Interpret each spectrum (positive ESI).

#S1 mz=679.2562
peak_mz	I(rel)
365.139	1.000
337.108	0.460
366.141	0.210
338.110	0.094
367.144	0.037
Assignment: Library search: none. Ranked ion formulas (unconfirmed): C28H43N2O17+ (89% of fragment height). RT 587 s.

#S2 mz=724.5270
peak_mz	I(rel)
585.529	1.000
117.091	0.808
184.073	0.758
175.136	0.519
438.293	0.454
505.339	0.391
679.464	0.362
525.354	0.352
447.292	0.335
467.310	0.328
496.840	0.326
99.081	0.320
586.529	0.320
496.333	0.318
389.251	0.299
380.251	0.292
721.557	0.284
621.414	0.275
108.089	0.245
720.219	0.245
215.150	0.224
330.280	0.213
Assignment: Peaks explained: 585.529 C39H69O3+, 467.310 C23H48O7P+, 447.292 C23H44O6P+, 184.073 C5H15NO4P+, 117.091 C6H13O2+, 99.081 C6H11O+. Best ion formula, uncertain: C41H75NO7P+. (p = 0.57). RT 595 s.

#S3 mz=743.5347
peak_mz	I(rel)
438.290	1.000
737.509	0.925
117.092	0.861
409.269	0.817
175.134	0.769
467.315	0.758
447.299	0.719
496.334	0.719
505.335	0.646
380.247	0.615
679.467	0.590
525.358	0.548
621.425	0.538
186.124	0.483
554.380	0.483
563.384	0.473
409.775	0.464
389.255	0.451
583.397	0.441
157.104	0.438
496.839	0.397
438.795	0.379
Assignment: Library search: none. No formula scored well. RT 610 s.

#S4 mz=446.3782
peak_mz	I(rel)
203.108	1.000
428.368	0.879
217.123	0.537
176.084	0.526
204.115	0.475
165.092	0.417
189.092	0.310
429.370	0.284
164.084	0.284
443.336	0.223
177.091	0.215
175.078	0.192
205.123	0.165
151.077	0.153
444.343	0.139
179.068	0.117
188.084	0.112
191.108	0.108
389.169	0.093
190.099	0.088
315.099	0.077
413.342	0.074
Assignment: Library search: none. Ranked ion formulas (unconfirmed): C27H48N3O2+ (89% of fragment height). Mass differences fit H2O to 428.368. RT 611 s.

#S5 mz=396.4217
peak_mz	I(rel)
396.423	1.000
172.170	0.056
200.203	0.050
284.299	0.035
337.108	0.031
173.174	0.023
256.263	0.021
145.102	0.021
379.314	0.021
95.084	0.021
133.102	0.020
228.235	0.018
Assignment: Composition C26H54NO+; not identified further. A better scan would help confirm this. (p = 0.92). RT 619 s.
Chance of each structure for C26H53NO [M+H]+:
- N-octadecyloctanamide, CCCCCCCCCCCCCCCCCCNC(=O)CCCCCCC 0.23
- 2,3-dimethyl-N-octadecylhexanamide, CCCCCCCCCCCCCCCCCCNC(=O)C(C)C(C)CCC 0.12
- 2-ethyl-N-octadecylhexanamide, CCCCCCCCCCCCCCCCCCNC(=O)C(CC)CCCC 0.04
- not listed 0.61

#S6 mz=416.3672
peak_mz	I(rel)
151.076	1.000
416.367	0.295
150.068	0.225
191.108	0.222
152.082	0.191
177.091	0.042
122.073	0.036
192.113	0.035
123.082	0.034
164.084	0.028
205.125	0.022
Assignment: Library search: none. Ranked ion formulas (unconfirmed): C24H51NO2P+ (86% of fragment height). RT 622 s.

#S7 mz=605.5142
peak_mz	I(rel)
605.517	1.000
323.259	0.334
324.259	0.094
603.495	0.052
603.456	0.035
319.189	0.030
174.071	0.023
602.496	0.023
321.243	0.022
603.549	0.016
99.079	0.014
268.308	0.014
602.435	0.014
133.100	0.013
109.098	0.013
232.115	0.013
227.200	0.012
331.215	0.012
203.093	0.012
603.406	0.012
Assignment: C36H70NaO5+; most likely C36H70O5 as [M+Na]+. No structure assigned. Another ion of the same compound would help confirm this. (p = 0.86). RT 633 s.

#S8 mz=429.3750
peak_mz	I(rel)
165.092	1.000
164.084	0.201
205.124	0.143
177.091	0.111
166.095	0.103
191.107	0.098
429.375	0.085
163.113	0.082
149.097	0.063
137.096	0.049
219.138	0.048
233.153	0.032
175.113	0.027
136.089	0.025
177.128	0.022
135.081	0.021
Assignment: Main product ions: 205.124 C13H17O2+, 191.107 C12H15O2+, 177.091 C11H13O2+, 165.092 C10H13O2+, 163.113 C11H15O+, 149.097 C10H13O+. C29H49O2+; most likely C29H48O2 as [M+H]+. No structure assigned. (p = 0.74). RT 638 s.
Chance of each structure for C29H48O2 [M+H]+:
- C=C(C)CCCC(C)CCCC(C)CCCC1(C)CCc2c(C)c(O)c(C)c(C)c2O1 0.30
- C=C(C)C(CCC(C)CCCC(C)C)CCC1(C)CCc2c(C)c(O)c(C)c(C)c2O1 0.03
- not listed 0.67

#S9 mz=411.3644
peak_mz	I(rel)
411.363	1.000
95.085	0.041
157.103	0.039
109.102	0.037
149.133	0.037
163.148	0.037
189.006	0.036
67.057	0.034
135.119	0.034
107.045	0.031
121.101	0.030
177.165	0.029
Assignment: Composition C29H47O+; not identified further. A better scan would help confirm this. (p = 0.96). RT 642 s.
Chance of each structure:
- Stigmasta-3,5-dien-7-one, CCC(CCC(C)C1CCC2C3C(=O)C=C4C=CCCC4(C)C3CCC12C)C(C)C as [M+H]+ 0.21
- CCC(CCC(C)C1CCC2C3C(=O)C=C4CC(O)CCC4(C)C3CCC12C)C(C)C as [M+H-H2O]+ 0.05
- CCC(CCC(C)C1CCC2C3=CC=C4CC(O)C=CC4(C)C3CCC21C)C(C)C as [M+H]+ 0.04
- not listed 0.70

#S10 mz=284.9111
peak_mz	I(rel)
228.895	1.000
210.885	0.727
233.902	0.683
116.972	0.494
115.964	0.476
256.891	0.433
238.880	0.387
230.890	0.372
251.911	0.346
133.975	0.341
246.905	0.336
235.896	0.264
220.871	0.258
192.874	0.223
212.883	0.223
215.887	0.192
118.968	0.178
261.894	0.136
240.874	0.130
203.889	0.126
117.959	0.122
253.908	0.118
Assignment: Likely inorganic or metal-containing ion. (p = 0.80). RT 644 s.

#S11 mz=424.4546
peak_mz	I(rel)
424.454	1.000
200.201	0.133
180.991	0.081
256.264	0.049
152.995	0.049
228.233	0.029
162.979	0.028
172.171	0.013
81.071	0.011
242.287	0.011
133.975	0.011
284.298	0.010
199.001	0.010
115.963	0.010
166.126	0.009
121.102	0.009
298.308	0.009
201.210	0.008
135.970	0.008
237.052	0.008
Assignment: C28H58NO+; most likely C28H57NO as [M+H]+. No structure assigned. A better scan would help confirm this. (p = 0.87). RT 653 s.
Chance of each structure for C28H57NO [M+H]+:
- N-hexadecyldodecanamide, CCCCCCCCCCCCCCCCNC(=O)CCCCCCCCCCC 0.11
- N-octadecyldecanamide, CCCCCCCCCCCCCCCCCCNC(=O)CCCCCCCCC 0.10
- N-dodecylhexadecanamide, CCCCCCCCCCCCCCCC(=O)NCCCCCCCCCCCC 0.06
- not listed 0.73

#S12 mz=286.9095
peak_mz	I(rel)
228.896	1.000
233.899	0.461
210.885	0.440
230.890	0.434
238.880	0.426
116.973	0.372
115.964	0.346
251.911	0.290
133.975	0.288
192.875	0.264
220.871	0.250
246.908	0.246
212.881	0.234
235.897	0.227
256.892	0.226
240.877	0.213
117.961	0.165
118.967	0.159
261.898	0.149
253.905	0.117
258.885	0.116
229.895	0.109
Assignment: Likely inorganic or metal-containing ion. (p = 0.80). RT 658 s.

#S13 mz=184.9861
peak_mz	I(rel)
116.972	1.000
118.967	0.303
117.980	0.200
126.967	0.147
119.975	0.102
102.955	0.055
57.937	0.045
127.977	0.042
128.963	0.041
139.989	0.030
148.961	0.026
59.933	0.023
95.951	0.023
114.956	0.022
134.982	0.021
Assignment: Likely inorganic or metal-containing ion. (p = 0.80). RT 659 s.

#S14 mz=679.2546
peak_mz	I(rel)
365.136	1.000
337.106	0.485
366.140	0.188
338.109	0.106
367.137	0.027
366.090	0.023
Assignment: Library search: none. Ranked ion formulas (unconfirmed): C40H39O10+ (95% of fragment height). RT 665 s.

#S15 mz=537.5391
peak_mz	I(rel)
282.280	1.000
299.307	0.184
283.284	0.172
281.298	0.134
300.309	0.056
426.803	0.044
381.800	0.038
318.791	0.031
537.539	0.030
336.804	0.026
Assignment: Tentatively N-[2-(hexadecanoylamino)ethyl]hexadecanamide, CCCCCCCCCCCCCCCC(=O)NCCNC(=O)CCCCCCCCCCCCCCC or a related isomer (C34H68N2O2, [M+H]+). (p = 0.66). RT 678 s.
Chance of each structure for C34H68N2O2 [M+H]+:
- N-[2-(hexadecanoylamino)ethyl]hexadecanamide, CCCCCCCCCCCCCCCC(=O)NCCNC(=O)CCCCCCCCCCCCCCC 0.66
- not listed 0.34

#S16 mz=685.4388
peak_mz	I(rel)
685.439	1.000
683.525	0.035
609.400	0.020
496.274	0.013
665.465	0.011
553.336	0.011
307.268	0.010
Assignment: Composition C42H63NaO4P+; not identified further. Another ion of the same compound would help confirm this. RT 681 s.

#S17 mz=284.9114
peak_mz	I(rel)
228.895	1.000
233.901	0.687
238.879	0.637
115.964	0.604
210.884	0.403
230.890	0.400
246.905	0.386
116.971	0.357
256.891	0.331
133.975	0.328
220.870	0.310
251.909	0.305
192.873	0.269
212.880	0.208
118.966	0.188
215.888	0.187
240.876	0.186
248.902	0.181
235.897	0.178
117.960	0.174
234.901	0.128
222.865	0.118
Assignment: Likely inorganic or metal-containing ion. (p = 0.80). RT 684 s.

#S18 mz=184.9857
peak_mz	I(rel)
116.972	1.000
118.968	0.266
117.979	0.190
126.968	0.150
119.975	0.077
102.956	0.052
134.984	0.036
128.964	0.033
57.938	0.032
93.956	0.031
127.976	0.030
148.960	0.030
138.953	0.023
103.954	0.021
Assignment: Likely inorganic or metal-containing ion. (p = 0.80). RT 692 s.

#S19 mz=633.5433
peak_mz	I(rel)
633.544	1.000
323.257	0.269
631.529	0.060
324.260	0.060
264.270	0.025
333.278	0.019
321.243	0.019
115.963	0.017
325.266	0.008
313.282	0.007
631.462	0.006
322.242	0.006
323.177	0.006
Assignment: Best ion formula, uncertain: C40H73O5+. A better scan would help confirm this. (p = 0.73). RT 699 s.

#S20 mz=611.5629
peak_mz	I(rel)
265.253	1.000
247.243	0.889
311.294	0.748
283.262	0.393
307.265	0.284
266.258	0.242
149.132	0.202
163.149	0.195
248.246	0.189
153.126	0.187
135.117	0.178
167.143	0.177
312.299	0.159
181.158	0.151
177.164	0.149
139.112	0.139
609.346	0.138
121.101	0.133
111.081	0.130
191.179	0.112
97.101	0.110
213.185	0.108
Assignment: Best ion formula, uncertain: C38H75O5+. (p = 0.58). RT 699 s.

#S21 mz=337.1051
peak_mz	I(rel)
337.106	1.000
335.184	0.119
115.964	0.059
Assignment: Best ion formula, uncertain: C27H13+. May be an in-source fragment. RT 707 s.

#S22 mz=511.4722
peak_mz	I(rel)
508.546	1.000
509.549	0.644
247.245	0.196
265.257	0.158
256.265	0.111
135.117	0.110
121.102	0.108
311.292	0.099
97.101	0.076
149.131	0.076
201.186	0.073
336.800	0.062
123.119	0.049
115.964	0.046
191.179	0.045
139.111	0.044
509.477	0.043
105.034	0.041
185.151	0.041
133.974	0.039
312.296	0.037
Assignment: Best ion formula, uncertain: C32H63O4+. Much of the strong signal is not assigned to this ion. RT 712 s.

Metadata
Source: Homo sapiens
Acquired on: maXis
Study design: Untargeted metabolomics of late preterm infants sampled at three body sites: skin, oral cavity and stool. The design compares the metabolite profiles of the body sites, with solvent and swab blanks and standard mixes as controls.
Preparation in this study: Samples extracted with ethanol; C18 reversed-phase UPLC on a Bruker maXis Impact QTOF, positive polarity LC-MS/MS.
Method: C18 RP-UPLC maXis Impact positive mode
Clinical group: healthy late preterm infant
Material: feces
Tags: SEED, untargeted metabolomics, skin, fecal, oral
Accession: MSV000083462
